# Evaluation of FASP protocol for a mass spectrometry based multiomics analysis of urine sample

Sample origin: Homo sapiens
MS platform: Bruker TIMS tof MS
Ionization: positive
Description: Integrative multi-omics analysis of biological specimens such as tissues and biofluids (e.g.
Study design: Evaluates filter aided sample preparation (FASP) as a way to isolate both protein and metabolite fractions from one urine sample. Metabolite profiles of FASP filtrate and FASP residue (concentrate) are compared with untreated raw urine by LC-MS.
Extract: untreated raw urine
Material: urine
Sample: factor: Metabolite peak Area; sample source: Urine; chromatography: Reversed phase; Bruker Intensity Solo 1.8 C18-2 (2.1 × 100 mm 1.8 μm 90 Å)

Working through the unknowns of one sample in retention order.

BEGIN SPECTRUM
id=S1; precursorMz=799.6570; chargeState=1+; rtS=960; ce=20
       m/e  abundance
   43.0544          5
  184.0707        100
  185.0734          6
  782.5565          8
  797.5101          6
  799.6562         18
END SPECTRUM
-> Likely formula C46H91N2O6P ([M+H]+, ion C46H92N2O6P+). Likely class: Sphingolipids.
Fragment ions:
- 43.0544 C3H7+
- 184.0707 C5H15NO4P+
- 799.6562 C46H92N2O6P+ precursor

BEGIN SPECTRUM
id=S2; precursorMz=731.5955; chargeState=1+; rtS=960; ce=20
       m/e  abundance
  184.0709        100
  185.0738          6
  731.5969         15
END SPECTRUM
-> Ion formula C41H84N2O6P+; adduct and structure open. Likely class: Sphingolipids. A better scan would help confirm this.
Fragment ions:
- 184.0709 C5H15NO4P+
- 731.5969 C41H84N2O6P+ precursor

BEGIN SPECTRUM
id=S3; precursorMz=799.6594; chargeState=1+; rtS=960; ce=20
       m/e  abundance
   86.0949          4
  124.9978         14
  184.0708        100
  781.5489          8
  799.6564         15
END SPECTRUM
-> Probably SM 41:2;O2, C46H91N2O6P, as [M+H]+. The spectrum may be mixed.
Fragment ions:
- 86.0949 C5H12N+
- 184.0708 C5H15NO4P+
- 799.6564 C46H92N2O6P+ precursor

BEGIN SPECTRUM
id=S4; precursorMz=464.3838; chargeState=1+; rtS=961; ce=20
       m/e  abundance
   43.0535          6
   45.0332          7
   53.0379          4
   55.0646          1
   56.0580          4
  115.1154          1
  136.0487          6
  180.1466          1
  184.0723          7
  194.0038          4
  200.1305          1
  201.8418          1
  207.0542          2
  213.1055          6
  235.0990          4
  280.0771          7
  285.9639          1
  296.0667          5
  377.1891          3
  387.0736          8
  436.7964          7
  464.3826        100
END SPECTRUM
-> Small ions: 45.0332 C2H5O+, 43.0535 C3H7+. Formula: undetermined. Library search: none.

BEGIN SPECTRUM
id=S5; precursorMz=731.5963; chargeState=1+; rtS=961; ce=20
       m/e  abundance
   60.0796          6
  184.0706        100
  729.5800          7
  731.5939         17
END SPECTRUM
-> Ion formula C41H84N2O6P+; adduct and structure open. Likely class: Sphingolipids. A better scan would help confirm this.
Fragment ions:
- 60.0796 C3H10N+
- 184.0706 C5H15NO4P+
- 731.5939 C41H84N2O6P+ precursor

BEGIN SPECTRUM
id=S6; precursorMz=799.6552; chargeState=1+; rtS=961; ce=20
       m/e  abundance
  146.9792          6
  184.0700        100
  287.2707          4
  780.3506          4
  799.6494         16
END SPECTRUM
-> Ion formula C46H92N2O6P+; adduct and structure open. A better scan would help confirm this. The spectrum may be mixed.

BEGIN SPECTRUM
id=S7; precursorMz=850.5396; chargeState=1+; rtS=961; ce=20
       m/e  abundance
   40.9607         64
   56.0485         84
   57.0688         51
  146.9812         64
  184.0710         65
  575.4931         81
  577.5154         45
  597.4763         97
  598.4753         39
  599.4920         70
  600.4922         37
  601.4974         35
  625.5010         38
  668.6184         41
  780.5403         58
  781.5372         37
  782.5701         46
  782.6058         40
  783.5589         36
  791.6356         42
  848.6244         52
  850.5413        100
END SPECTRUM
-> Small ions: 57.0688 C4H9+, 56.0485 C3H6N+. Formula: undetermined. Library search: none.

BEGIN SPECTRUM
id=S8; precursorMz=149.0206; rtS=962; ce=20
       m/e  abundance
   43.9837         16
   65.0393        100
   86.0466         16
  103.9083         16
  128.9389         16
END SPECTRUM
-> Small ions: 65.0393 C5H5+. Candidate ion formulas, none certain: C8H5O3+ (39% of fragment height). Top candidate: [M+H]+ of C8H4O3. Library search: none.

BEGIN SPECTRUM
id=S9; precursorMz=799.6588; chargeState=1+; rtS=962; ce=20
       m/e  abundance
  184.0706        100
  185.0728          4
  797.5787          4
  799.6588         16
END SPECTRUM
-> Probably SM 41:2;O2, C46H91N2O6P, as [M+H]+. The spectrum may be mixed.
Fragment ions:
- 184.0706 C5H15NO4P+
- 799.6588 C46H92N2O6P+ precursor

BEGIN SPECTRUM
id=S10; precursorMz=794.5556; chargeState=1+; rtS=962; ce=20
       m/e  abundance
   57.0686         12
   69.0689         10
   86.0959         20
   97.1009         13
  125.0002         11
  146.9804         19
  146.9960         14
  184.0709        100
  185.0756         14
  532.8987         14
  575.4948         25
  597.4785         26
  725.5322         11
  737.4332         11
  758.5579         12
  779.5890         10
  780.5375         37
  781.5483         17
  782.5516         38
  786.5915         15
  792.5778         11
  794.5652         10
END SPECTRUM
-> Best ion formula, uncertain: C43H82NNaO8P+. This ion alone may not settle the call. The spectrum may be mixed.
Fragment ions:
- 57.0686 C4H9+
- 69.0689 C5H9+
- 86.0959 C5H12N+
- 97.1009 C7H13+
- 146.9804 C2H5NaO4P+
- 794.5652 C43H82NNaO8P+ precursor

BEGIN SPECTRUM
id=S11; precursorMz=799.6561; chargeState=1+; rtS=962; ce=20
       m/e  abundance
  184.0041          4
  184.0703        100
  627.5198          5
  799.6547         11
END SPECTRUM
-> Best ion formula, uncertain: C46H92N2O6P+.
Fragment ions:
- 184.0703 C5H15NO4P+
- 627.5198 C36H72N2O4P+ (loss of C10H20O2)

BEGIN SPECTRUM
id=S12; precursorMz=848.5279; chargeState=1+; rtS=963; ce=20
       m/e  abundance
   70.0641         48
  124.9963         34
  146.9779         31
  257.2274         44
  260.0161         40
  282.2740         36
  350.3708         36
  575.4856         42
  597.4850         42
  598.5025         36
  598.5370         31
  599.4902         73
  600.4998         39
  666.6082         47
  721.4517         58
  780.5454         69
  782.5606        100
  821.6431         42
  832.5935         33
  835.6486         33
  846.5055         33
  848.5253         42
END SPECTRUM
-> Small ions: 70.0641 C4H8N+. Formula: undetermined. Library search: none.

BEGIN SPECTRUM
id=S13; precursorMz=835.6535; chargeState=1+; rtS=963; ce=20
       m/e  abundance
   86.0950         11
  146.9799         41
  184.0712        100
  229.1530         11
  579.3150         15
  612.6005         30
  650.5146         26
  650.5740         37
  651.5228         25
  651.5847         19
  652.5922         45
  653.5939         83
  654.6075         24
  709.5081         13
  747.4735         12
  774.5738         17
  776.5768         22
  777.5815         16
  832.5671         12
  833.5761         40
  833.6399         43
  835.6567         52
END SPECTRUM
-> Best ion formula, uncertain: C47H93N2NaO6P+. A better scan would help confirm this.
Fragment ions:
- 86.0950 C5H12N+
- 777.5815 C43H83N2NaO6P+ (loss of C4H10)
- 835.6567 C47H93N2NaO6P+ precursor

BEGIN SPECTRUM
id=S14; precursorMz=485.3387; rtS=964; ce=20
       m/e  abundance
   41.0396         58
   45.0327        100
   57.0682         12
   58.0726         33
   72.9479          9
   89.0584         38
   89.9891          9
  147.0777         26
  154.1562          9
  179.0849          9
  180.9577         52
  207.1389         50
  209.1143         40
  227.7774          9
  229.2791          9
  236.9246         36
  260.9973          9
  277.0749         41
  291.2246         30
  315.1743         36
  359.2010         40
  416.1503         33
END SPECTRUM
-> Small ions: 89.0584 C4H9O2+, 57.0682 C4H9+, 45.0327 C2H5O+, 41.0396 C3H5+. Formula: undetermined. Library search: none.

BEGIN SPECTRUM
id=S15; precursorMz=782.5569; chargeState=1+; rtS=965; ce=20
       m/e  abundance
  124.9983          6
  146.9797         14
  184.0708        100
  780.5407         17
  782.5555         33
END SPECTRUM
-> Best ion formula, uncertain: C44H81NO8P+. Likely class: Glycerophospholipids.
Fragment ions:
- 124.9983 C2H6O4P+
- 184.0708 C5H15NO4P+
